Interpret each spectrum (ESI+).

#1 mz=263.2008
263.202:999 (C17H27O2+ precursor); 119.086:528 (C9H11+); 133.101:512 (C10H13+); 105.070:408 (C8H9+); 203.180:382 (C15H23+ (C2H4O2 lost)); 93.070:328 (C7H9+); 161.096:323 (C11H13O+); 67.055:291 (C5H7+); 81.070:283 (C6H9+); 245.191:279 (C17H25O+ (H2O lost)); 147.117:273 (C11H15+); 161.133:266 (C12H17+); 95.086:258 (C7H11+); 121.101:246 (C9H13+)
ID: A weak lead: FA 17:3;O, C17H28O3, [M+H-H2O]+. (p = 0.68). tR 648 s.

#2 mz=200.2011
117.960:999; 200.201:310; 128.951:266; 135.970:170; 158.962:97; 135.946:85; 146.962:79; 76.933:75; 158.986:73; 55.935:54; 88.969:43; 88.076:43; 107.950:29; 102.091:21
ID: Composition C12H26NO+; not identified further. Some main peaks are unassigned, so the spectrum may be mixed. tR 649 s.

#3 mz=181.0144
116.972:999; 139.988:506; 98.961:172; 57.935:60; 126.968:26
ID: Reads as inorganic or metal-containing ion. (p = 0.80). tR 650 s.

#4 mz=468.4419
468.442:999 (C29H58NO3+ precursor); 368.353:880 (C23H46NO2+); 311.295:551 (C20H39O2+); 102.092:219 (C5H12NO+); 62.061:218 (C2H8NO+); 328.321:122 (C20H42NO2+); 85.065:74 (C5H9O+); 123.117:61 (C9H15+); 84.081:50 (C5H10N+); 57.070:49 (C4H9+); 81.070:47 (C6H9+); 52.049:42; 184.170:22; 209.177:18
ID: [M+H]+ of C29H57NO3; probably CCCCCCCCCCCCCCCCCC(=O)OCCN1C(C)(C)CC(O)CC1(C)C or a near isomer. Class: Fatty Acyls. (p = 0.72). tR 655 s.
Chance of each structure for C29H57NO3 [M+H]+: CCCCCCCCCCCCCCCCCC(=O)OCCN1C(C)(C)CC(O)CC1(C)C: 72% | other: 28%

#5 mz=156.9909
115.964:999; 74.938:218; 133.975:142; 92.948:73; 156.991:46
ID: Reads as inorganic or metal-containing ion. (p = 0.80). tR 656 s.

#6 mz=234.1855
122.060:999 (C7H8NO+); 57.070:597 (C4H9+); 169.951:331; 151.941:246; 234.186:148 (C15H24NO+ precursor); 132.990:62; 159.183:55; 158.858:52
ID: Ion C15H24NO+, likely [M+H]+ of C15H23NO; structure open. (p = 0.75). tR 658 s.

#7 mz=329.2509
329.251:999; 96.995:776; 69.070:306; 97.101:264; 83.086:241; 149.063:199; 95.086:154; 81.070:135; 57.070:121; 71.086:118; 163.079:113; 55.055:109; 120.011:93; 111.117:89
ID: Fragments with one fitting formula: 111.117 C8H15+, 97.101 C7H13+, 95.086 C7H11+, 83.086 C6H11+, 81.070 C6H9+, 71.086 C5H11+, 69.070 C5H9+, 57.070 C4H9+, 55.055 C4H7+. No formula scored well. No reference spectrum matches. tR 659 s.

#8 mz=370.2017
74.097:999; 324.327:276; 251.070:102; 279.102:59; 223.076:49 (C15H11O2+); 91.887:25
ID: Tentative composition C22H28NO4+. A better scan would help confirm this. (p = 0.78). tR 660 s.

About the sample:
Acquired on: Q Exactive
Method: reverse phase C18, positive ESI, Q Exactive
Material: Beef
Extract: methanol-water 4:1
Dataset: Burger ingredients common human diet
